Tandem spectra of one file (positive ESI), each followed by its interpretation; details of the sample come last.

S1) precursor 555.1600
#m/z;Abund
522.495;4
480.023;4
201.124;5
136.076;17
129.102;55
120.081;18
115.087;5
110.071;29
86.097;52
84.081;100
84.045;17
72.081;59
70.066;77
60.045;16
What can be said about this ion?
By mass alone: 84.081 C5H10N+, 72.081 C4H10N+, 70.066 C4H8N+. Often a marker: 84.081 (lysine or pipecolate immonium), 70.066 (proline immonium); isomers are possible. Formula: undetermined. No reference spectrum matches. Retention 3.4 min.

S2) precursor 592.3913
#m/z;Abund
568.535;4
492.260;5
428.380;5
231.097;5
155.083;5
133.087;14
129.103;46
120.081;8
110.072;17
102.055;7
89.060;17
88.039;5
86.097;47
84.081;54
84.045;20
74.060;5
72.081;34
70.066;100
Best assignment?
Ion formula probably C26H58NO13+. Class: Organooxygen compounds. A better scan would help confirm this. (p = 0.84). Retention 3.0 min.

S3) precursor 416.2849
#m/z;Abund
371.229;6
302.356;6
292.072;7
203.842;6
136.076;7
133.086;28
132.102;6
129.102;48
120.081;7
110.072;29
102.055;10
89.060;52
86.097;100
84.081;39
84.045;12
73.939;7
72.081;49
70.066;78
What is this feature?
Ion formula probably C18H42NO9+. Class: Organooxygen compounds. A better scan would help confirm this. (p = 0.81). Retention 2.5 min.

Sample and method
Organism or sample type: Mus musculus
Acquired on: Q Exactive
Study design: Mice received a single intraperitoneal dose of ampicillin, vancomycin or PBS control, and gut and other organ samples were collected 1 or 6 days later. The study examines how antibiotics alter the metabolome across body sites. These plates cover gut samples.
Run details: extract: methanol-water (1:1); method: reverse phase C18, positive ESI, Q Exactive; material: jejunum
Data set: ABX 3D Mouse Plates 1-16
Keywords: 3DMouse
